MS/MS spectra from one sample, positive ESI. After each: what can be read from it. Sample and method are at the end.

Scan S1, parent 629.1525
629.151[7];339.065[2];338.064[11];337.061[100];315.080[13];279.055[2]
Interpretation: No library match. Tentative formulas, best first: C30H29O15+ 0.19. RT 0.3 min.

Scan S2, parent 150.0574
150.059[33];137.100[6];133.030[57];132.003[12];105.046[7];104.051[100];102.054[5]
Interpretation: Likely Methionine, CSCCC(N)C(=O)O (C5H11NO2S, [M+H]+). Likely class: Carboxylic acids and derivatives. RT 0.3 min.
Annotated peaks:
  102.054 = C4H8NO2+ (CH4S lost)
  104.051 = C4H10NS+ (CH2O2 lost)
  133.030 = C5H9O2S+ (NH3 lost)
  150.059 = C5H12NO2S+ precursor
Chance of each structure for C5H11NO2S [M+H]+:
  Methionine, CSCCC(N)C(=O)O 0.90
  something else 0.10

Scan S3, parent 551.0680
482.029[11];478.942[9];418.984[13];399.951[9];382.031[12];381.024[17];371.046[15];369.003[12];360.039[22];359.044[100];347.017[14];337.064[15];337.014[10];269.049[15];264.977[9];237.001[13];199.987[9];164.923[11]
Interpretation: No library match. Tentative formulas, best first: C15H25N2O16P2+ 0.10. RT 0.4 min.

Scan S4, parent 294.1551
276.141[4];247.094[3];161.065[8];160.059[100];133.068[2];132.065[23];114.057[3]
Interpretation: C12H24NO7+; most likely C12H23NO7 as [M+H]+. No structure assigned. Likely class: Carboxylic acids and derivatives. RT 0.4 min.
Annotated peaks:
  132.065 = C5H10NO3+
  160.059 = C6H10NO4+
  276.141 = C12H22NO6+ (H2O lost)

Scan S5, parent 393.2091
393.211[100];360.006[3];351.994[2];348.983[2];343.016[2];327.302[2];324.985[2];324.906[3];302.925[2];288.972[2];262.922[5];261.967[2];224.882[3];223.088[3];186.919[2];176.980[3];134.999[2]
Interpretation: Ion formula C16H34NaO9+; adduct and structure open. This ion alone may not settle the call. RT 2.4 min.

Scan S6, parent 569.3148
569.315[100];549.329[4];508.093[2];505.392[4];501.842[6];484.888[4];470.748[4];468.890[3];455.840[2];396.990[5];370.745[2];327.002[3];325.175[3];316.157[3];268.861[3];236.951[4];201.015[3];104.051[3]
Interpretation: Best ion formula, uncertain: C24H50NaO13+. This ion alone may not settle the call. RT 2.7 min.

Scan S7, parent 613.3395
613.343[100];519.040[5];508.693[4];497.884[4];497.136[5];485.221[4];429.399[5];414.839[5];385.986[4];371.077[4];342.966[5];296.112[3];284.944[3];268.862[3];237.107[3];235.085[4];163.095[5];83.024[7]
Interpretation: Best ion formula, uncertain: C26H54NaO14+. This ion alone may not settle the call. RT 2.7 min.

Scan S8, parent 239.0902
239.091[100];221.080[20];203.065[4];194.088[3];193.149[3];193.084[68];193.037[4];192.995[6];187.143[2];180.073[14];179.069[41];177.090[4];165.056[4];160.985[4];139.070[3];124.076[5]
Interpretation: C12H15O5+; most likely C12H14O5 as [M+H]+. No structure assigned. This scan alone may not settle the call. RT 2.7 min.
Annotated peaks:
  177.090 = C11H13O2+ (CH2O3 lost)
  179.069 = C10H11O3+ (C2H4O2 lost)
  193.084 = C11H13O3+ (CH2O2 lost)
  221.080 = C12H13O4+ (H2O lost)
  239.091 = C12H15O5+ precursor
Chance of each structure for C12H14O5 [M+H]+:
  3-carboxy-4-methyl-5-propylene-2-furanpropanoic acid, CC=Cc1oc(CCC(=O)O)c(C(=O)O)c1C 0.19
  3,4-dimethyl-5-carboxyethyl-2-furanacrylic acid, Cc1c(C=CC(=O)O)oc(CCC(=O)O)c1C 0.04
  something else 0.77

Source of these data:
Organism or sample type: Homo sapiens
MS platform: maXis
Study: DrugMetabolism
Tags: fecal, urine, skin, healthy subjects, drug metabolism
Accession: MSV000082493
